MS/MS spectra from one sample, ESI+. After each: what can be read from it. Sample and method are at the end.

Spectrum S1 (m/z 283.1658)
83.049	0.07 C5H7O+
84.081	0.08 C5H10N+
86.096	0.13 C5H12N+
100.112	0.61 C6H14N+
110.096	0.37 C7H12N+
128.107	0.10 C7H14NO+
139.039	0.21 C7H7O3+
209.165	0.41 C12H21N2O+
221.117	0.07 C13H17O3+
237.160	0.25 C13H21N2O2+
241.191	0.25
255.170	1.00 C13H23N2O3+
256.173	0.08
283.165	0.82 C14H23N2O4+ precursor
Assignment: Ion formula probably C14H23N2O4+. This scan alone may not settle the call. Elutes at 248 s.

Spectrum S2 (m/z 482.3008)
98.095	0.04
126.089	0.05
162.127	0.04 C11H16N+
190.159	0.04 C13H20N+
202.159	0.03 C14H20N+
375.206	0.05
379.201	0.02
393.217	0.08 C24H29N2O3+
433.248	0.63 C27H33N2O3+
434.251	0.11
441.260	0.09 C25H35N3O4+•
451.258	0.63 C27H35N2O4+
452.262	0.12
482.301	1.00 C28H40N3O4+ precursor
Assignment: Ion formula probably C28H40N3O4+. Elutes at 252 s.
Candidates for C28H39N3O4 [M+H]+, with the chance of each: 0.34 Citrinadin B, CNC12CN3C(C)CCCC3CC1(O)C(C)(C)C1(C2)C(=O)Nc2c(C(=O)C3OC3(C)C)cccc21 | 0.66 not listed

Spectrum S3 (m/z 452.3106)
69.070	0.02
70.065	0.22 C4H8N+
86.096	0.02
93.070	0.02
100.112	1.00 C6H14N+
101.115	0.04
184.133	0.40 C10H18NO2+
185.136	0.02
212.128	0.52 C11H18NO3+
213.131	0.04
297.217	0.02
325.212	0.04
452.313	0.14 C24H42N3O5+ precursor
Assignment: Likely formula C24H41N3O5 ([M+H]+, ion C24H42N3O5+). Class: Peptidomimetics. Elutes at 256 s.

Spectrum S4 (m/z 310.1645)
83.049	0.03
135.044	0.03
139.039	0.26 C7H7O3+
177.091	0.04
203.106	1.00 C13H15O2+
204.110	0.07
219.101	0.02
247.096	0.13 C14H15O4+
265.107	0.32 C14H17O5+
266.110	0.03
291.194	0.02
Assignment: Likely formula C16H20O5 ([M+NH4]+, ion C16H24NO5+). Elutes at 254 s.

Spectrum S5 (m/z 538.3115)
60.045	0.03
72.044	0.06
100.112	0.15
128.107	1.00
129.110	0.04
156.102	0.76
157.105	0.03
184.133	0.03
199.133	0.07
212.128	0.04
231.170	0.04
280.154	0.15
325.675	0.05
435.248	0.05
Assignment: Formula candidates: C27H44N3O8+, score 0.65. If C27H44N3O8+: assigned ions: 435.248 C23H35N2O6+, 280.154 C15H22NO4+, 231.170 C11H23N2O3+, 199.133 C11H19O3+, 156.102 C8H14NO2+, 128.107 C7H14NO+, 100.112 C6H14N+, 72.044 C3H6NO+. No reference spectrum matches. Elutes at 262 s.

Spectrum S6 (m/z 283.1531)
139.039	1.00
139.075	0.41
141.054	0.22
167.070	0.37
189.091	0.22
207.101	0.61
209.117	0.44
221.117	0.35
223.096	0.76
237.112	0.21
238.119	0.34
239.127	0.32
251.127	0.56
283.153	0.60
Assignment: Reads as calcium adduct ion (CaC9H27N2O5+). Elutes at 251 s.

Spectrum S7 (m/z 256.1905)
62.060	0.84 C2H8NO+
67.054	0.09 C5H7+
81.070	0.12 C6H9+
93.070	0.09 C7H9+
138.055	0.09 C7H8NO2+
149.132	0.07 C11H17+
150.091	0.19
178.086	0.26
210.112	0.09
238.108	0.11
238.180	1.00 C14H24NO2+
239.163	0.11 C14H23O3+
239.183	0.07
256.193	0.08 C14H26NO3+ precursor
Assignment: Tentatively the lipid NAE 12:2;O (C14H25NO3, [M+H]+). Elutes at 247 s.

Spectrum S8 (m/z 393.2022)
62.060	0.50 C2H8NO+
107.049	0.60 C7H7O+
116.070	0.37 C5H10NO2+
120.081	0.34 C8H10N+
128.070	1.00 C6H10NO2+
130.050	0.49 C5H8NO3+
149.023	0.24 C8H5O3+
173.092	0.57 C7H13N2O3+
174.076	0.23 C7H12NO4+
191.102	0.44 C7H15N2O4+
249.042	0.67
250.045	0.43
251.039	0.65
277.216	0.28 C18H29O2+
Assignment: Likely formula C20H28N2O6 ([M+H]+, ion C20H29N2O6+). Class: Carboxylic acids and derivatives. This scan alone may not settle the call. Elutes at 249 s.
Candidates for C20H28N2O6 [M+H]+, with the chance of each: 0.10 CC(C)=CCOc1ccc(CC(=O)NC(CCC(=O)NCCO)C(=O)O)cc1 (in silico) | 0.90 not listed

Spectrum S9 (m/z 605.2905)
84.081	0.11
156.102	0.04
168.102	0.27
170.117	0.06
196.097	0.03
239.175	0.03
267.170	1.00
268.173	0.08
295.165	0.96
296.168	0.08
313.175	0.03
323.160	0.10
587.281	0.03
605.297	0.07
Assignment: Fragments with one fitting formula: 170.117 C9H16NO2+, 84.081 C5H10N+. Formula: undetermined. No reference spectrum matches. Elutes at 252 s.

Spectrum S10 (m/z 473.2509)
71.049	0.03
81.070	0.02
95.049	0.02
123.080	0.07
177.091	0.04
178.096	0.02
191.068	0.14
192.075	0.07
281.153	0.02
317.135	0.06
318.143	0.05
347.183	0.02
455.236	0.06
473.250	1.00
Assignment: Fragments with one fitting formula: 123.080 C8H11O+, 95.049 C6H7O+, 81.070 C6H9+, 71.049 C4H7O+. Formula: undetermined. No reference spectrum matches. Elutes at 253 s.

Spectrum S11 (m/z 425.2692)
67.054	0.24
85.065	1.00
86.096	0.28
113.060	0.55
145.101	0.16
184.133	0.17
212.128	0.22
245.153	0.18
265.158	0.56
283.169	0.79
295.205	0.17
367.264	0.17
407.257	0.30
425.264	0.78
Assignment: Fragments with one fitting formula: 145.101 C11H13+, 113.060 C6H9O2+, 86.096 C5H12N+, 85.065 C5H9O+, 67.054 C5H7+. Formula: undetermined. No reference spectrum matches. Elutes at 254 s.

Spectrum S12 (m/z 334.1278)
69.033	0.10 C4H5O+
97.028	0.14 C5H5O2+
101.060	0.17 C5H9O2+
120.044	0.09 C7H6NO+
132.044	0.29 C8H6NO+
150.055	0.58 C8H8NO2+
174.091	0.15 C11H12NO+
184.075	0.26 C12H10NO+
202.086	0.63 C12H12NO2+
220.096	1.00 C12H14NO3+
221.100	0.08
273.075	0.15 C15H13O5+
316.068	0.08
334.131	0.18 C17H20NO6+ precursor
Assignment: Likely formula C17H19NO6 ([M+H]+, ion C17H20NO6+). Elutes at 257 s.

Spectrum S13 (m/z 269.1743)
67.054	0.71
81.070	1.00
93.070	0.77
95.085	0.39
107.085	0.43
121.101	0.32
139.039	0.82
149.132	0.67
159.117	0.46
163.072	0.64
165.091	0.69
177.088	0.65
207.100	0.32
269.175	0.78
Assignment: Fragments with one fitting formula: 149.132 C11H17+, 139.039 C7H7O3+, 107.085 C8H11+, 95.085 C7H11+, 93.070 C7H9+, 81.070 C6H9+, 67.054 C5H7+. Formula: undetermined. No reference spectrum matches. Elutes at 261 s.

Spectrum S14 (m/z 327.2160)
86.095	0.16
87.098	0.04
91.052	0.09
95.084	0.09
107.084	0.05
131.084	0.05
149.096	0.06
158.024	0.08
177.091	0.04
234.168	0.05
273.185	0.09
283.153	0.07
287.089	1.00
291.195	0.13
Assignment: Mass differences fit 2 H2O to 291.195. Fragments with one fitting formula: 149.096 C10H13O+. Formula: undetermined. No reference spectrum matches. Elutes at 252 s.

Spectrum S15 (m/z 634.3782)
183.074	0.05 C6H12N2NaO3+
234.110	0.04
297.141	0.03
319.199	0.03
347.194	0.05 C17H28N2NaO4+
394.194	0.41
395.197	0.04
408.210	0.05
507.278	1.00 C23H40N4NaO7+
508.281	0.14
521.294	0.04 C24H42N4NaO7+
634.378	0.37 C30H53N5NaO8+ precursor
Assignment: Ion formula probably C30H53N5NaO8+. Elutes at 255 s.

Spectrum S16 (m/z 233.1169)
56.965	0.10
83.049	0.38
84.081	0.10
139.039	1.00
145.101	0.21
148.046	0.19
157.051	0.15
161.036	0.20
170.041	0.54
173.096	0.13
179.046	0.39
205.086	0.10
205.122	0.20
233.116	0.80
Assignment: Mass differences fit CO to 205.122, C2H4O2 to 173.096. Fragments with one fitting formula: 145.101 C11H13+, 139.039 C7H7O3+, 84.081 C5H10N+, 83.049 C5H7O+. Formula: undetermined. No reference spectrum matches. Elutes at 256 s.

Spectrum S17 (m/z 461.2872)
85.065	0.45 C5H9O+
95.049	0.19 C6H7O+
113.060	0.46 C6H9O2+
123.080	0.30 C8H11O+
251.175	0.18
265.158	0.23
283.169	0.38 C19H23O2+
301.179	0.31 C19H25O3+
313.216	0.19 C21H29O2+
385.237	0.27 C24H33O4+
407.257	0.46 C27H35O3+
425.267	1.00 C27H37O4+
443.278	0.95 C27H39O5+
444.282	0.18
Assignment: Likely formula C27H40O6 ([M+H]+, ion C27H41O6+). Elutes at 246 s.

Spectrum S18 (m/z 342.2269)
81.070	0.14 C6H9+
86.096	0.26 C5H12N+
95.085	0.11 C7H11+
105.070	0.15 C8H9+
107.085	0.71 C8H11+
119.085	0.18 C9H11+
121.101	0.25
123.117	0.13 C9H15+
132.102	0.13 C6H14NO2+
147.117	0.75 C11H15+
165.127	1.00 C11H17O+
183.138	0.21 C11H19O2+
211.133	0.73 C12H19O3+
269.114	0.11
Assignment: Likely formula C18H31NO5 ([M+H]+, ion C18H32NO5+). Class: Carboxylic acids and derivatives. Elutes at 253 s.

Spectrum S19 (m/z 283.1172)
100.112	0.38
139.039	0.79 C7H7O3+
139.075	0.32 C8H11O2+
161.096	0.35 C11H13O+
173.060	0.55 C11H9O2+
188.083	0.46 C12H12O2+•
189.091	0.63 C12H13O2+
205.086	0.50 C12H13O3+
207.101	0.45 C12H15O3+
221.117	1.00 C13H17O3+
223.096	0.53 C12H15O4+
237.112	0.68 C13H17O4+
251.128	0.37
255.170	0.77
Assignment: Likely formula C14H18O6 ([M+H]+, ion C14H19O6+). Elutes at 250 s.

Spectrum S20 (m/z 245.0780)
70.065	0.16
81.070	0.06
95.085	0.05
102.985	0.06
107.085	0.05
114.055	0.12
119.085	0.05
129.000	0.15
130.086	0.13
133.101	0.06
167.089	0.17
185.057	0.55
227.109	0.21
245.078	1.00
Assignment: Mass differences fit C2H4O2 to 185.057. Fragments with one fitting formula: 133.101 C10H13+, 130.086 C6H12NO2+, 119.085 C9H11+, 114.055 C5H8NO2+, 107.085 C8H11+, 95.085 C7H11+, 81.070 C6H9+, 70.065 C4H8N+. Formula: undetermined. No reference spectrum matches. Elutes at 259 s.

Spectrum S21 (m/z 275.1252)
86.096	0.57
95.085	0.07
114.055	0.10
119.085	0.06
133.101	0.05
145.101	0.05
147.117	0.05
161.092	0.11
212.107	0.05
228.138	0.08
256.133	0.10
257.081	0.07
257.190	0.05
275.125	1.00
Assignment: Fragments with one fitting formula: 161.092 C6H13N2O3+, 147.117 C11H15+, 145.101 C11H13+, 133.101 C10H13+, 119.085 C9H11+, 114.055 C5H8NO2+, 95.085 C7H11+, 86.096 C5H12N+. Formula: undetermined. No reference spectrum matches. Elutes at 260 s.

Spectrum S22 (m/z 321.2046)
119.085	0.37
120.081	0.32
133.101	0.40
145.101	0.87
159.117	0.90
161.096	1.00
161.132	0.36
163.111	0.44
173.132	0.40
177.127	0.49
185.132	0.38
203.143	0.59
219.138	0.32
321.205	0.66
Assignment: Fragments with one fitting formula: 173.132 C13H17+, 163.111 C11H15O+, 161.132 C12H17+, 159.117 C12H15+, 145.101 C11H13+, 133.101 C10H13+, 120.081 C8H10N+, 119.085 C9H11+. Formula: undetermined. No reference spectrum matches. Elutes at 258 s.

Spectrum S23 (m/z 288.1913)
58.065	0.17 C3H8N+
86.060	0.13 C4H8NO+
86.096	1.00 C5H12N+
87.100	0.03
100.112	0.04
113.060	0.03
114.055	0.41 C5H8NO2+
175.108	0.54 C7H15N2O3+
176.111	0.02
199.144	0.06 C10H19N2O2+
288.191	0.07 C13H26N3O4+ precursor
Assignment: Ion formula probably C13H26N3O4+. Class: Carboxylic acids and derivatives. Elutes at 262 s.

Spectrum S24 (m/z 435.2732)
81.070	0.29 C6H9+
93.070	0.37 C7H9+
95.085	0.45 C7H11+
105.070	0.19 C8H9+
107.085	0.27 C8H11+
119.085	0.23 C9H11+
121.101	0.23
128.107	1.00
133.101	0.25 C10H13+
145.101	0.17 C11H13+
156.102	0.35
159.117	0.22 C12H15+
318.133	0.19
399.252	0.19 C25H35O4+
Assignment: Ion formula probably C25H39O6+. Elutes at 262 s.

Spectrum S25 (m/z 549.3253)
86.096	0.12 C5H12N+
212.128	0.08 C11H18NO3+
251.136	0.08 C11H20N2NaO3+
252.120	0.10 C11H19NNaO4+
351.188	0.45
362.204	0.11 C17H29N3NaO4+
365.204	0.11
402.272	0.06 C21H37N3NaO3+
416.287	0.07 C22H39N3NaO3+
446.262	0.45 C22H37N3NaO5+
447.265	0.06
460.277	0.27 C23H39N3NaO5+
464.272	0.18 C22H39N3NaO6+
549.325	1.00 C26H46N4NaO7+ precursor
Assignment: Ion formula probably C26H46N4NaO7+. Elutes at 262 s.

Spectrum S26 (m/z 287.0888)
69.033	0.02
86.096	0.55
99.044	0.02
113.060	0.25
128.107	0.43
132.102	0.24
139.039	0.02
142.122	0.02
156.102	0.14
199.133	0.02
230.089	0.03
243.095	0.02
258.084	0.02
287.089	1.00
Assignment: Fragments with one fitting formula: 156.102 C8H14NO2+, 132.102 C6H14NO2+, 128.107 C7H14NO+, 113.060 C6H9O2+, 86.096 C5H12N+. Formula: undetermined. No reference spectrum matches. Elutes at 245 s.

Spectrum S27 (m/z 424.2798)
70.065	0.22 C4H8N+
86.096	1.00 C5H12N+
87.100	0.03
95.085	0.02
123.080	0.10 C8H11O+
184.133	0.39 C10H18NO2+
185.136	0.03
212.128	0.57 C11H18NO3+
213.131	0.04
282.170	0.02
283.203	0.02
311.196	0.06 C16H27N2O4+
424.284	0.14 C22H38N3O5+ precursor
Assignment: Likely formula C22H37N3O5 ([M+H]+, ion C22H38N3O5+). Elutes at 251 s.

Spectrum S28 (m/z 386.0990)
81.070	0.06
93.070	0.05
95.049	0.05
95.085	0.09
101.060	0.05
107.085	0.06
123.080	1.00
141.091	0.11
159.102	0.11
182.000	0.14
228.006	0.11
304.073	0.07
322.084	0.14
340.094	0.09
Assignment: Mass differences fit CH2O2 + H2O to 322.084. Formula candidates: C16H21NO8P+, score 0.76; C21H17NNaO5+, score 0.13. If right, neutral C16H20NO8P, [M+H]+. If C16H21NO8P+: peaks explained: 340.094 C15H19NO6P+, 322.084 C15H17NO5P+, 304.073 C15H15NO4P+, 228.006 C8H7NO5P+, 182.000 C7H5NO3P+, 159.102 C8H15O3+, 141.091 C8H13O2+, 123.080 C8H11O+, 107.085 C8H11+, 101.060 C5H9O2+, 95.085 C7H11+, 95.049 C6H7O+, 93.070 C7H9+, 81.070 C6H9+. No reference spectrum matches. Elutes at 256 s.

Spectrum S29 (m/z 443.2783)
85.065	0.11 C5H9O+
109.065	0.09 C7H9O+
121.065	0.17 C8H9O+
123.080	0.16 C8H11O+
212.128	0.13
283.170	0.12 C19H23O2+
311.200	0.31 C21H27O2+
329.211	0.13 C21H29O3+
389.246	0.17 C27H33O2+
407.257	1.00 C27H35O3+
408.260	0.16
425.268	0.89 C27H37O4+
426.271	0.15
443.279	0.61 C27H39O5+ precursor
Assignment: Likely formula C27H38O5 ([M+H]+, ion C27H39O5+). Elutes at 258 s.
Candidates for C27H38O5 [M+H]+, with the chance of each: 0.13 CC1CCC2(OC1)OC1CC3C4CC=C5CC(=O)CCC5(C)C4CC(=O)C3(C)C1(O)C2C | 0.87 not listed

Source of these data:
Organism or sample type: Alternaria
MS platform: Q Exactive
Preparation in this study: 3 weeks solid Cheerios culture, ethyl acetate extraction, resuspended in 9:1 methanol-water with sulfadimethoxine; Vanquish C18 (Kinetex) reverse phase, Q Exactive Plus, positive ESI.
Extract: ethyl acetate
Time: 3 weeks
Material: fungal culture extract
Method: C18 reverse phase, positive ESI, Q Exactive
Project: Chemical and Genetic Fungal Diversity
Repository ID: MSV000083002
